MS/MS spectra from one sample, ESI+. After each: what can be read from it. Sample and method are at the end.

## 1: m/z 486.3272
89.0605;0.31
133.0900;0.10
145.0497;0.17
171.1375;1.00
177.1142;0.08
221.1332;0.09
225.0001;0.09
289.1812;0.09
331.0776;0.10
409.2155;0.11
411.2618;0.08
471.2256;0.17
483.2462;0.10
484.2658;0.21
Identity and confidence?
Unassigned. tR 5.1 min.

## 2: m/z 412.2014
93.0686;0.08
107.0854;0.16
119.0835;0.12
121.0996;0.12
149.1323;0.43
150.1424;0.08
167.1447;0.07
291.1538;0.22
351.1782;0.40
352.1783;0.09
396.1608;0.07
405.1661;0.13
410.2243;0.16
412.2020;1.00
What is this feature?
Tentative composition C19H32NaO8+. What was isolated is the M+1 isotope of that ion. tR 5.2 min.

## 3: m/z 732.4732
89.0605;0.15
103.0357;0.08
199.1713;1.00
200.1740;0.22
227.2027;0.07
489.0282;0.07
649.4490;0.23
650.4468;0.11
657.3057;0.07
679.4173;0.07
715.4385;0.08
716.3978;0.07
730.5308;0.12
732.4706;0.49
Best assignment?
Tentative composition C34H70NO15+. Some main peaks are unassigned, so the spectrum may be mixed. tR 5.6 min.

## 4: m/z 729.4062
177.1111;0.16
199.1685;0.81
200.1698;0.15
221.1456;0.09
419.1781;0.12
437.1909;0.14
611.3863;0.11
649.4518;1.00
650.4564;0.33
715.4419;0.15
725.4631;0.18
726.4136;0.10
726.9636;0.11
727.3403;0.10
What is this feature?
No annotation. tR 5.7 min.

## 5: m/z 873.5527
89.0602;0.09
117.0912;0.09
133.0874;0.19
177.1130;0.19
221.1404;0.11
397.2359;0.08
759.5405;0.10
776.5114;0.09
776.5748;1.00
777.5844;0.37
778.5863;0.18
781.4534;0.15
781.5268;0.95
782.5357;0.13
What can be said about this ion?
By mass alone: 117.0912 C6H13O2+, 89.0602 C4H9O2+. tR 5.7 min.

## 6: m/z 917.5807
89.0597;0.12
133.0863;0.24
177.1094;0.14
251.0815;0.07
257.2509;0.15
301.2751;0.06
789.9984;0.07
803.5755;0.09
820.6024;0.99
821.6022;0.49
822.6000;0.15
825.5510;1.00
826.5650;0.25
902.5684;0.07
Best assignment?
By mass alone: 89.0597 C4H9O2+. tR 5.7 min.

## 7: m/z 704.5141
87.0431;0.08 = C4H7O2+
89.0584;0.22
131.0702;0.08 = C6H11O3+
133.0853;0.37
177.1141;0.09
221.1397;0.10 = C13H19NO2+•
363.2004;0.15 = C17H31O8+
587.4085;0.10
605.4218;0.92 = C32H61O10+ (loss of C2H13NO3)
606.4277;0.40
627.4683;0.11 = C32H67O11+ (loss of C2H7NO2)
649.3176;0.07
687.4895;0.13 = C34H71O13+ (loss of NH3)
704.5143;1.00 = C34H74NO13+ (precursor)
What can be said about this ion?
Tentative composition C34H74NO13+. (p = 0.58). tR 5.8 min.

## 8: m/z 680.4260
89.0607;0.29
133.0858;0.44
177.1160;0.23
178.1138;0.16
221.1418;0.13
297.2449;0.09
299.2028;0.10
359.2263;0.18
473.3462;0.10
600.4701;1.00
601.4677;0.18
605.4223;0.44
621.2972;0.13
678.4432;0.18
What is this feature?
Neutral losses: SO3 to 600.4701. tR 5.9 min.

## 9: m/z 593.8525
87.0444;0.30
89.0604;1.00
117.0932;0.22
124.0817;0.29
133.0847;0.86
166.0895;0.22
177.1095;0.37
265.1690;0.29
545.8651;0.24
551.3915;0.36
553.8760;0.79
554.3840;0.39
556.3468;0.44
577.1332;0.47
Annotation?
By mass alone: 89.0604 C4H9O2+, 87.0444 C4H7O2+. Possible markers: 89.0604 (polyethylene glycol unit). tR 6.0 min.

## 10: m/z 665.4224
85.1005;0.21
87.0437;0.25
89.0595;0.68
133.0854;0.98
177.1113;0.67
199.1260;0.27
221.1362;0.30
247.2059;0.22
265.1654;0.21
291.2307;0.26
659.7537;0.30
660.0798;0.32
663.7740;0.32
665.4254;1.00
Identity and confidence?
By mass alone: 89.0595 C4H9O2+, 87.0437 C4H7O2+, 85.1005 C6H13+. Possible markers: 89.0595 (polyethylene glycol unit). tR 6.1 min.

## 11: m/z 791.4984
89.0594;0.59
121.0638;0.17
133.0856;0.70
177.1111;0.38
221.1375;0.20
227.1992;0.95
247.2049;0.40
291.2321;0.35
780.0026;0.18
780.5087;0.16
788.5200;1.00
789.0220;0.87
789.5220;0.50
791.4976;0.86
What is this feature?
By mass alone: 89.0594 C4H9O2+. Possible markers: 89.0594 (polyethylene glycol unit). tR 6.2 min.

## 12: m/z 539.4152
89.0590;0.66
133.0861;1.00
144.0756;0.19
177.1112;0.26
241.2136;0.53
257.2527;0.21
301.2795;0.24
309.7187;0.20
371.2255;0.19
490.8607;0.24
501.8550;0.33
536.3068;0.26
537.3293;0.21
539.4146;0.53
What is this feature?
Ion C28H59O9+, likely [M+H]+ of C28H58O9; structure open. Some main peaks are unassigned, so the spectrum may be mixed. tR 6.6 min.

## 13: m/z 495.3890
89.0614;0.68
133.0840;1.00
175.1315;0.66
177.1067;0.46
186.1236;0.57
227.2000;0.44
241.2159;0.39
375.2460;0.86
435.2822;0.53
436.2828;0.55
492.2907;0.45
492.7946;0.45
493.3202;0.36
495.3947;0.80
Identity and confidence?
Tentative composition C26H55O8+. tR 6.6 min.

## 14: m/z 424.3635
83.0847;0.06 = C6H11+
89.0587;0.09
133.0850;0.38
177.1112;0.16
215.1849;0.04
239.1472;0.21 = C10H23O6+
257.2473;0.04
268.2994;0.04
337.2051;0.05
363.3110;0.04
407.3343;1.00 = C22H47O6+ (loss of NH3)
408.3394;0.28
409.3531;0.07
424.3664;0.12 = C22H50NO6+ (precursor)
Identity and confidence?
Likely Laureth-5, CCCCCCCCCCCCOCCOCCOCCOCCOCCO or a close isomer (C22H46O6, [M+NH4]+). (p = 0.77). tR 6.6 min.
Ranked candidates for C22H46O6 [M+NH4]+: Laureth-5, CCCCCCCCCCCCOCCOCCOCCOCCOCCO: 0.77; CCCCCCCCC(C)CCOCCOCCOCCOCCOCCO: 0.03; other: 0.20

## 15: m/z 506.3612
89.0607;0.11
133.0846;0.12
144.0735;0.06
177.1098;0.06
188.1042;0.05
199.1294;0.04
227.1992;0.55 = C14H27O2+
255.2307;1.00 = C16H31O2+
256.2356;0.17
293.2072;0.05
384.2347;0.04
387.3095;0.03
425.2277;0.04
498.3479;0.05
What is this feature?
Tentative composition C26H53NO6P+. This ion alone may not settle the call. (p = 0.67). tR 6.7 min.

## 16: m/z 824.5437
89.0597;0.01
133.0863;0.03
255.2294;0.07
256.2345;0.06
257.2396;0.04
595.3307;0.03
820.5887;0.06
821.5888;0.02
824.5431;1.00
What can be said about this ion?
By mass alone: 89.0597 C4H9O2+. Possible markers: 89.0597 (polyethylene glycol unit). tR 6.8 min.

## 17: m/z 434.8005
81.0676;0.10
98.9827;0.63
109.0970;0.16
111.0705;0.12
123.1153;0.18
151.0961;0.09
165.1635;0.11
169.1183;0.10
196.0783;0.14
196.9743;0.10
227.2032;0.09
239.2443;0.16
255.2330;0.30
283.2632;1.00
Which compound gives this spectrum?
By mass alone: 165.1635 C12H21+. tR 7.4 min.

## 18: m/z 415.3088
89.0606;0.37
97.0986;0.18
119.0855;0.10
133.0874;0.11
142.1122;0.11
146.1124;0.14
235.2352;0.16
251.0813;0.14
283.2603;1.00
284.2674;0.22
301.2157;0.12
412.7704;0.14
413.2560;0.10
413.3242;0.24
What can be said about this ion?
By mass alone: 119.0855 C9H11+. tR 7.4 min.

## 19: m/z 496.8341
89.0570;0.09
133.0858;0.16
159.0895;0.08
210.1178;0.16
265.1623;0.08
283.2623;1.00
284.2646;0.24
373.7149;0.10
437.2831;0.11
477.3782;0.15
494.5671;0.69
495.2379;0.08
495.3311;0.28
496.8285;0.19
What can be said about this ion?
Unknown. tR 7.7 min.

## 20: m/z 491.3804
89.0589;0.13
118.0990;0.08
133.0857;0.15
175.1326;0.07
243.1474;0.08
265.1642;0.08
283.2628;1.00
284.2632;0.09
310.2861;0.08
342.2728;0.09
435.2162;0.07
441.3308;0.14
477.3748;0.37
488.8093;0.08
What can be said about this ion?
By mass alone: 89.0589 C4H9O2+. tR 7.7 min.

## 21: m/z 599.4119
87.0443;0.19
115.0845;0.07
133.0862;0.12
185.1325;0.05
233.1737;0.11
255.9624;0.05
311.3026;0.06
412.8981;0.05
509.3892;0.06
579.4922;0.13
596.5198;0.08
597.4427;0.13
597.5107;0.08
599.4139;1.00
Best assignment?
Tentative composition C33H59O9+. This scan alone may not settle the call. tR 8.5 min.

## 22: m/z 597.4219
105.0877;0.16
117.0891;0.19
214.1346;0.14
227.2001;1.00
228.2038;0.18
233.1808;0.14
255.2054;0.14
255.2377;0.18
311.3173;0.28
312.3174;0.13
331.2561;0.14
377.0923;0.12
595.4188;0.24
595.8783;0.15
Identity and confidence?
Tentative composition C30H61O11+. This scan alone may not settle the call. Some main peaks are unassigned, so the spectrum may be mixed. tR 8.6 min.

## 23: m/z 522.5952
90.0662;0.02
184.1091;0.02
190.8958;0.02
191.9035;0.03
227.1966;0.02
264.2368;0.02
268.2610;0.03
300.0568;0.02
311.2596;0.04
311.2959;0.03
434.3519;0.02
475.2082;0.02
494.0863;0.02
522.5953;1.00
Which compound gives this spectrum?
Tentative composition C36H76N+. This scan alone may not settle the call. tR 8.8 min.

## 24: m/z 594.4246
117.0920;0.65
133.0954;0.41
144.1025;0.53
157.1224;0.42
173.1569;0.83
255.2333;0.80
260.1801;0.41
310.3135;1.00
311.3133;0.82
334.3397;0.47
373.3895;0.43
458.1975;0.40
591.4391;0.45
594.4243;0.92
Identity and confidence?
By mass alone: 157.1224 C9H17O2+, 144.1025 C7H14NO2+. tR 8.8 min.

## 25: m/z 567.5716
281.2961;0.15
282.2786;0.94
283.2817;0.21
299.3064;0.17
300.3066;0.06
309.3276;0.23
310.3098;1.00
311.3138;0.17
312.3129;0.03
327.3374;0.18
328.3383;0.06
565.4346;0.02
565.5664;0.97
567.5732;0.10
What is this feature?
Tentatively N-[2-(hexadecanoylamino)ethyl]octadecanamide, CCCCCCCCCCCCCCCCCC(=O)NCCNC(=O)CCCCCCCCCCCCCCC or a related isomer (C36H72N2O2, [M+H]+). What was isolated is the M+2 isotope of that ion. (p = 0.62). tR 9.1 min.

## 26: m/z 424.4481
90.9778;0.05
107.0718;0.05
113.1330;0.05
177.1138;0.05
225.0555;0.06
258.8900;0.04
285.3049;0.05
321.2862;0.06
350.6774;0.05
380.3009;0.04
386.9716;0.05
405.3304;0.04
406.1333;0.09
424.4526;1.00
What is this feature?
Tentative composition C28H58NO+. This scan alone may not settle the call. tR 10.0 min.

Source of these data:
Organism: Homo sapiens
Instrument: maXis impact HD
Material: stool (fecal swab)
Method: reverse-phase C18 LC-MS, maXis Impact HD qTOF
Extract: 90% ethanol-water
Study: American Gut Phase 1 - Metabolomics
Tags: human, stool, fecal, metabolome
MassIVE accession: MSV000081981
